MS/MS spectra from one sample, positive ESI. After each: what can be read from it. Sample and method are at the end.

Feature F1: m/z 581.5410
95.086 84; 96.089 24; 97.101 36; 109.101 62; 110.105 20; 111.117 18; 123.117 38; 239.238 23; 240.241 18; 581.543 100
Fragments with one fitting formula: 123.117 C9H15+, 111.117 C8H15+, 109.101 C8H13+, 97.101 C7H13+, 95.086 C7H11+. Candidate ion formulas, none certain: C39H69N2O+, score 0.13. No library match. Elutes at 24.1 min.

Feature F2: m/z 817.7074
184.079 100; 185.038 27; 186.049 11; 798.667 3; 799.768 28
Composition C47H96N2O6P+; not identified further. The selected precursor is its M+2 isotope peak. Elutes at 24.1 min.

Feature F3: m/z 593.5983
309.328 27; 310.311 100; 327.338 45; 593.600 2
[M+H]+ of C38H76N2O2; probably CCCCCCCCCCCCCCCCCC(=O)NCCNC(=O)CCCCCCCCCCCCCCCCC or a near isomer. Confidence 0.75. Elutes at 23.8 min.
Annotated peaks: 309.328 C20H41N2+; 310.311 C20H40NO+; 327.338 C20H43N2O+; 593.600 precursor
Ranked candidates for C38H76N2O2 [M+H]+: CCCCCCCCCCCCCCCCCC(=O)NCCNC(=O)CCCCCCCCCCCCCCCCC: 75%; not listed: 25%

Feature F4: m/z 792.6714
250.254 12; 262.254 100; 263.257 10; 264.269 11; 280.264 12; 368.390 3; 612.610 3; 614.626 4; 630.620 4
Tentatively the lipid HexCer 42:2;O2 (C48H91NO8, [M+H-H2O]+). Confidence 0.61. Elutes at 23.5 min.
Annotated peaks: 250.254 C17H32N+; 262.254 C18H32N+; 264.269 C18H34N+; 280.264 C18H34NO+; 614.626 C42H80NO+

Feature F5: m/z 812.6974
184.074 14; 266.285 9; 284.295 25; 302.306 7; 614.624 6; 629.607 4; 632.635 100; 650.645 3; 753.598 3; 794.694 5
Tentatively the lipid HexCer 42:1;O2 (C48H93NO8, [M+H]+). Confidence 0.62. Elutes at 23.6 min.
Annotated peaks: 184.074 C9H12O4+•; 266.285 C18H36N+; 284.295 C18H38NO+; 302.306 C18H40NO2+; 614.624 C42H80NO+; 632.635 C42H82NO2+

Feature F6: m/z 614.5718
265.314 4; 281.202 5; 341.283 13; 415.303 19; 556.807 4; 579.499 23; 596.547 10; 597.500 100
Ion formula probably C37H76NO5+. This scan alone may not settle the call. Elutes at 24.1 min.

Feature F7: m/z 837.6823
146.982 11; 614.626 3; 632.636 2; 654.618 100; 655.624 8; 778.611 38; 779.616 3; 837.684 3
Probably SM 42:1;O2, C47H95N2O6P, as [M+Na]+. Confidence 0.82. Elutes at 24.1 min.
Annotated peaks: 146.982 C2H5NaO4P+; 778.611 C44H86NNaO6P+; 837.684 precursor

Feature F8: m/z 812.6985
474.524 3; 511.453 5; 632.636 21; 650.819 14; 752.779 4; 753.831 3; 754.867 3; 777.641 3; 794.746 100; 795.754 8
Ion formula probably C48H94NO8+. Much of the strong signal is not assigned to this ion. Elutes at 24.4 min.

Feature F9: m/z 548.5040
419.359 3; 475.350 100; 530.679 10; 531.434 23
Composition C35H66NO3+; not identified further. This scan alone may not settle the call. Much of the strong signal is not assigned to this ion. Elutes at 23.4 min.

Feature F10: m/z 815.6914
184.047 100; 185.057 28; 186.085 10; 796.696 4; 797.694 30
Ion formula probably C47H94N2O6P+. The selected precursor is its M+2 isotope peak. Elutes at 23.2 min.

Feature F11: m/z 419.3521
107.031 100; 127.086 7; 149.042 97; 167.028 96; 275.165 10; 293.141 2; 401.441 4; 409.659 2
Ion formula probably C27H47O3+. This scan alone may not settle the call. Much of the strong signal is not assigned to this ion. Elutes at 23.3 min.

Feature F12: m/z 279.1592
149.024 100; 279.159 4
Ion C16H23O4+, likely [M+H]+ of C16H22O4; structure open. Class: Benzene and substituted derivatives. Confidence 0.78. Elutes at 23.5 min.
Annotated peaks: 149.024 C8H5O3+; 279.159 precursor
Ranked candidates for C16H22O4 [M+H]+: Dibutyl phthalate, CCCCOC(=O)c1ccccc1C(=O)OCCCC: 30%; Diisobutyl phthalate, CC(C)COC(=O)c1ccccc1C(=O)OCC(C)C: 7%; Octyl hydrogen phthalate, CCCCCCCCOC(=O)c1ccccc1C(=O)O: 6%; not listed: 57%

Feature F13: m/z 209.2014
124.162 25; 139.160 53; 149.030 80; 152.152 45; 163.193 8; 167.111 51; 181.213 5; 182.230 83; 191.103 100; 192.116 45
Composition C13H25N2+; not identified further. This scan alone may not settle the call. Elutes at 23.9 min.

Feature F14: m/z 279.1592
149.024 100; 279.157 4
[M+H]+ of C16H22O4; a weak lead is Dibutyl phthalate, CCCCOC(=O)c1ccccc1C(=O)OCCCC or something close to it. Confidence 0.52. Elutes at 24.4 min.
Annotated peaks: 149.024 C8H5O3+; 279.157 precursor
Ranked candidates for C16H22O4 [M+H]+: Dibutyl phthalate, CCCCOC(=O)c1ccccc1C(=O)OCCCC: 36%; Octyl hydrogen phthalate, CCCCCCCCOC(=O)c1ccccc1C(=O)O: 8%; Diisobutyl phthalate, CC(C)COC(=O)c1ccccc1C(=O)OCC(C)C: 7%; not listed: 49%

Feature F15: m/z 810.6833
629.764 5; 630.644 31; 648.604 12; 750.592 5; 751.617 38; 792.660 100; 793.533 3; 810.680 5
Ion formula probably C48H92NO8+. This scan alone may not settle the call. Much of the strong signal is not assigned to this ion. Elutes at 23.3 min.

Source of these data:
Organism or sample type: Homo sapiens
Mass spectrometer: LTQ Velos ETD
Clinical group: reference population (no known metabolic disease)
Method: lipidomics LC-MS/MS positive mode
Material: cerebrospinal fluid
Data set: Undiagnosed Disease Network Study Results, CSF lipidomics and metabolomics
